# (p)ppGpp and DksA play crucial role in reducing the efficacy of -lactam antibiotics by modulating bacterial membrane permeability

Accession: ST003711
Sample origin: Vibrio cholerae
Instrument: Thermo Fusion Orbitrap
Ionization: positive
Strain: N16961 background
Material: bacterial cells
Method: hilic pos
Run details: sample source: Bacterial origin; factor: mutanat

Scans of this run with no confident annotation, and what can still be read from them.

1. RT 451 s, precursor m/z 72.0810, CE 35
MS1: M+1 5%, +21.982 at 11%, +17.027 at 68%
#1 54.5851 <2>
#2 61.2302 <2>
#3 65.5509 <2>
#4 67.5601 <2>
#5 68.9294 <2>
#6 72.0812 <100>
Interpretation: The ion is C4H10N+. This scan alone may not settle the call.

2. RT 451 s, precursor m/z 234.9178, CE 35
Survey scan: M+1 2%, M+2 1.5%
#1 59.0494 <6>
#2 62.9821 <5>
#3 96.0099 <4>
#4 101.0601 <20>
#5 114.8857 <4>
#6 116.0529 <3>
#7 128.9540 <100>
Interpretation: Reads as inorganic or metal-containing ion.

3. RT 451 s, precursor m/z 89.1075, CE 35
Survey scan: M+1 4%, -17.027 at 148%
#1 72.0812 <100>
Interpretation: C4H13N2+; most likely C4H12N2 as [M+H]+. No structure assigned. Likely class: Organonitrogen compounds. This scan alone may not settle the call.
Peak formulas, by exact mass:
  m/z 72.0812 C4H10N+
Possible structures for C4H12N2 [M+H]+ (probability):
  33% Putrescine, NCCCCN
  4% 1,1-Dimethylethylenediamine, CN(C)CCN
  4% N-Ethylethylenediamine, CCNCCN
  59% none of these

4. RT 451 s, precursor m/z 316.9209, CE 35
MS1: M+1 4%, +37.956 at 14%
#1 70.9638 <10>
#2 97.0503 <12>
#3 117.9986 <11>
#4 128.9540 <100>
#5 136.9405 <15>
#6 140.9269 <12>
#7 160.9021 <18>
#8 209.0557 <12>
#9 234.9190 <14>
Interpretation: Reads as inorganic or metal-containing ion.

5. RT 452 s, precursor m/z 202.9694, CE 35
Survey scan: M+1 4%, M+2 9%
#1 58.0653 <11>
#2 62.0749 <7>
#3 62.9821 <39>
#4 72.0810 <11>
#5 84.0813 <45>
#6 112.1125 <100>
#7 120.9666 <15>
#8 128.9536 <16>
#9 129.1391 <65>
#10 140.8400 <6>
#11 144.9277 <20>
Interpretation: Reads as salt cluster ion (C4H6O4Na2K+). This scan alone may not settle the call.

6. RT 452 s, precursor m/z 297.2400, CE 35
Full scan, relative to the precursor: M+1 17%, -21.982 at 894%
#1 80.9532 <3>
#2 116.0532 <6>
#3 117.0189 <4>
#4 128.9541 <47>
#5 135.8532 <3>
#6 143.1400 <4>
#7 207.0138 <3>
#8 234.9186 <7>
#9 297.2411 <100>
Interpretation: The ion is C16H34NaO3+. This ion alone may not settle the call.

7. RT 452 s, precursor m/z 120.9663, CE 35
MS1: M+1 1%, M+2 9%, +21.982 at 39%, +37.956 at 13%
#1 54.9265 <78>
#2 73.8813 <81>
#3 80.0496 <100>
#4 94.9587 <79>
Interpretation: Reads as inorganic or metal-containing ion.

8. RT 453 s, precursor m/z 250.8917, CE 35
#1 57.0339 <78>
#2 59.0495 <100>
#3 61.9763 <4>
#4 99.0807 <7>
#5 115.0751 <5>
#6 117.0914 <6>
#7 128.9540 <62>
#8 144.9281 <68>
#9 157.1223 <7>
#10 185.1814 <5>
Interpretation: No confident formula. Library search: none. The spectrum may be mixed.

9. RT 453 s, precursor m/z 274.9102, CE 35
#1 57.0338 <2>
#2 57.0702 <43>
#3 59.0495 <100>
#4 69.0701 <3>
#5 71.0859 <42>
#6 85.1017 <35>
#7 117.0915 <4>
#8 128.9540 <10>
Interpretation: No confident formula. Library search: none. The spectrum may be mixed.

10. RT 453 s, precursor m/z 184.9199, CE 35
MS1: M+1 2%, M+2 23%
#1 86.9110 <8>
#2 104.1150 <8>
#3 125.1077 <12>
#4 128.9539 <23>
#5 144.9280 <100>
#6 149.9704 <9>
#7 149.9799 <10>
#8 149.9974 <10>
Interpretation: Reads as inorganic or metal-containing ion.

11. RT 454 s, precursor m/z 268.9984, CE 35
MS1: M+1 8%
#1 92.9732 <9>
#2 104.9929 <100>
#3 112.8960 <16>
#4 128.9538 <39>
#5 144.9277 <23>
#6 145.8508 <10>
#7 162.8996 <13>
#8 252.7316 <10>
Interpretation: Reads as salt cluster ion (C6H9O6Na4+). This scan alone may not settle the call.

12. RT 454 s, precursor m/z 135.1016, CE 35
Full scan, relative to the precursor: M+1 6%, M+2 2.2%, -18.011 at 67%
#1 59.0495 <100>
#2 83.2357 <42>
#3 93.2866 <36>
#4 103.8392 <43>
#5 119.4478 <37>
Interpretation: The ion is C6H15O3+. This scan alone may not settle the call. Much of the strong signal is not assigned to this ion.

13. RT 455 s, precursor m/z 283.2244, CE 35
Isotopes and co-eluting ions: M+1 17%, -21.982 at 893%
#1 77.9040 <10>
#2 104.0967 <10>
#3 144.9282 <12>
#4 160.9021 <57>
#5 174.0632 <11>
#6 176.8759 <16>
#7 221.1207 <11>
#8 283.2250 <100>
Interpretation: Ion formula probably C15H32NaO3+. This ion alone may not settle the call. Much of the strong signal is not assigned to this ion.

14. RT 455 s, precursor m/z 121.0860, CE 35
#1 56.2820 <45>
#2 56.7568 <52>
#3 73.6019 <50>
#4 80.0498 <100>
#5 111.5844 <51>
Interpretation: The ion is C5H13O3+. This scan alone may not settle the call. Much of the strong signal is not assigned to this ion. The spectrum may be mixed.

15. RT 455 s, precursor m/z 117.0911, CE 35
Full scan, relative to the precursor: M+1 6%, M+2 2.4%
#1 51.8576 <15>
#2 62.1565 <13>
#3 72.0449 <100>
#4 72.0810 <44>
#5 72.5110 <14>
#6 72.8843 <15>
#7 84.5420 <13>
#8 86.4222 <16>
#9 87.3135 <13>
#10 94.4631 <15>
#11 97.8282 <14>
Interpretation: The ion is C6H13O2+. Possibly formed in the source. Much of the strong signal is not assigned to this ion.

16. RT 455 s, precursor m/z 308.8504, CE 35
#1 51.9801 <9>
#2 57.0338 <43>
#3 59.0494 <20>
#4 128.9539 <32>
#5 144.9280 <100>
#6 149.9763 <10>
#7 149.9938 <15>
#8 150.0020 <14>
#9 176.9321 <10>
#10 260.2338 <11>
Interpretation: Reads as inorganic or metal-containing ion. The spectrum may be mixed.

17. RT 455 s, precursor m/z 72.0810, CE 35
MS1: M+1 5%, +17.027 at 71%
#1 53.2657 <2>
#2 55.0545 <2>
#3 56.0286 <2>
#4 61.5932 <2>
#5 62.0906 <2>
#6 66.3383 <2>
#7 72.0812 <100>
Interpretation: The ion is C4H10N+.

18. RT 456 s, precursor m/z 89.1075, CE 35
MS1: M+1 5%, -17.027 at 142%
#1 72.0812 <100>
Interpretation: C4H13N2+; most likely C4H12N2 as [M+H]+. No structure assigned. This scan alone may not settle the call.
Peak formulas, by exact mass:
  m/z 72.0812 C4H10N+
Possible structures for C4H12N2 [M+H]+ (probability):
  33% Putrescine, NCCCCN
  4% 1,1-Dimethylethylenediamine, CN(C)CCN
  4% N-Ethylethylenediamine, CCNCCN
  59% none of these

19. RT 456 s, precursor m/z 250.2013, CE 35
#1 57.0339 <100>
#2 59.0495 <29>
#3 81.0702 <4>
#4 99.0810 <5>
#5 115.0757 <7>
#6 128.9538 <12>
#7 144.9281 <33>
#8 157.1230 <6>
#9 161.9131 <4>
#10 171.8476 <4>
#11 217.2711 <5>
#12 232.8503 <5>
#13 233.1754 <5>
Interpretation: C12H28NO4+; most likely C12H24O4 as [M+NH4]+. No structure assigned. The spectrum may be mixed.
Peak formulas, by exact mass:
  m/z 57.0339 C3H5O+
  m/z 59.0495 C3H7O+
  m/z 81.0702 C6H9+
  m/z 99.0810 C6H11O+
  m/z 115.0757 C6H11O2+
  m/z 157.1230 C9H17O2+
  m/z 233.1754 C12H25O4+
Possible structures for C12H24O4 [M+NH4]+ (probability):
  24% C=CCOCC(C)OCC(C)OCC(C)O
  10% 2-[2-(2-prop-2-enoxypropoxy)propoxy]propan-1-ol, C=CCOC(C)COC(C)COC(C)CO
  66% none of these

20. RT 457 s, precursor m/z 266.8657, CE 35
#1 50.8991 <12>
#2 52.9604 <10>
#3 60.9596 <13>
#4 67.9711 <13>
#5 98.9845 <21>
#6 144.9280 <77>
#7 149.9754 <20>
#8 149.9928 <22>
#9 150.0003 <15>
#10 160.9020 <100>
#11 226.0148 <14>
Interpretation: Reads as inorganic or metal-containing ion. This scan alone may not settle the call.

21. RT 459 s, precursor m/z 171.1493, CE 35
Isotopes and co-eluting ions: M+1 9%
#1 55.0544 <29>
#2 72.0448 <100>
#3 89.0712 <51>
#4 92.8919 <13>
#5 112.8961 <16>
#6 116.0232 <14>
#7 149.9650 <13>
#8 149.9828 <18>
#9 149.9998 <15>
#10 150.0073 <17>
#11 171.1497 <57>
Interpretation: Tentatively 3-Cyclohexyl-1,1-dimethylurea, CN(C)C(=O)NC1CCCCC1 (C9H18N2O, [M+H]+). This scan alone may not settle the call.
Peak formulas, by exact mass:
  m/z 55.0544 C4H7+
  m/z 72.0448 C3H6NO+
  m/z 89.0712 C3H9N2O+
  m/z 171.1497 precursor
Possible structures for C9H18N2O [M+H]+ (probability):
  51% 3-Cyclohexyl-1,1-dimethylurea, CN(C)C(=O)NC1CCCCC1
  6% N,N,4,4,6-pentamethyl-5,6-dihydro-1,3-oxazin-2-amine, CC1CC(C)(C)N=C(N(C)C)O1
  43% none of these

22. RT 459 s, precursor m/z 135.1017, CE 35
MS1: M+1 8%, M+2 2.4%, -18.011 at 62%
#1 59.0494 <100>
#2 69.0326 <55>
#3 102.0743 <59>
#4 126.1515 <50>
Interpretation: C6H15O3+; most likely C6H14O3 as [M+H]+. No structure assigned.

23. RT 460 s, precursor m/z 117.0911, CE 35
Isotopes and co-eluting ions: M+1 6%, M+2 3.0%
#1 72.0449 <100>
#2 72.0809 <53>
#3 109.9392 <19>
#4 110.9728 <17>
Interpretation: The ion is C6H13O2+. Possibly formed in the source. Much of the strong signal is not assigned to this ion.

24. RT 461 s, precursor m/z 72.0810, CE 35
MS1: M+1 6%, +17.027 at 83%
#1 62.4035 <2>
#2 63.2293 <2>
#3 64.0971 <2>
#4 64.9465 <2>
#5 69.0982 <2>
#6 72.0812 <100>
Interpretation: Ion formula probably C4H10N+.

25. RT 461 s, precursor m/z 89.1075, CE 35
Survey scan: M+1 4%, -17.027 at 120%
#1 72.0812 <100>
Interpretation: C4H13N2+; most likely C4H12N2 as [M+H]+. No structure assigned. Likely class: Organonitrogen compounds. This scan alone may not settle the call.
Peak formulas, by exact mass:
  m/z 72.0812 C4H10N+
Possible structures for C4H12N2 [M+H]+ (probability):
  30% Putrescine, NCCCCN
  4% 1,1-Dimethylethylenediamine, CN(C)CCN
  3% N-Ethylethylenediamine, CCNCCN
  63% none of these

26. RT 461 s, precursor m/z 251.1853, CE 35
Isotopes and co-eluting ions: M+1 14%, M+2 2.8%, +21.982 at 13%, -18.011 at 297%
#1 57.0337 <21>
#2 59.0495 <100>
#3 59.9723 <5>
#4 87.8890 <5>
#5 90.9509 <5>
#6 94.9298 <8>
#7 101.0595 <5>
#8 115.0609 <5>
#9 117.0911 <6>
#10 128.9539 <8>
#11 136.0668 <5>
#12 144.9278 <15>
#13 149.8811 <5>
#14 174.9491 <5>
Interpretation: Tentatively Tetrapropylene glycol, CC(O)COC(C)COC(C)COC(C)CO (C12H26O5, [M+H]+). This scan alone may not settle the call.
Peak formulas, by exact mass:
  m/z 57.0337 C3H5O+
  m/z 59.0495 C3H7O+
  m/z 101.0595 C5H9O2+
  m/z 117.0911 C6H13O2+
Possible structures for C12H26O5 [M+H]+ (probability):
  59% Tetrapropylene glycol, CC(O)COC(C)COC(C)COC(C)CO
  4% CC(O)COC(C)COCC(C)OCC(C)O
  37% none of these

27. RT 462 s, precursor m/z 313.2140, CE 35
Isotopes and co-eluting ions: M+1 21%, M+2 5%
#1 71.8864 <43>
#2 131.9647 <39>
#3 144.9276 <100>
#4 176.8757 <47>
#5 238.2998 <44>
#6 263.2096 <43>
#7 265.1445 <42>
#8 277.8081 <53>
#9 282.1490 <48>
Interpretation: The ion is C16H34KO3+. This ion alone may not settle the call. Much of the strong signal is not assigned to this ion.

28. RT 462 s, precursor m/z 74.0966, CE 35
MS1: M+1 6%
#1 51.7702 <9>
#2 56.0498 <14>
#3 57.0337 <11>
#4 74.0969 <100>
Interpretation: The ion is C4H12N+.

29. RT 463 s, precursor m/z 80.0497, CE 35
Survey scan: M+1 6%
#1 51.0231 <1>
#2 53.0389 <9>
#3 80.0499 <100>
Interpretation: The ion is C5H6N+.
Peak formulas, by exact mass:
  m/z 51.0231 C4H3+
  m/z 53.0389 C4H5+
  m/z 80.0499 precursor
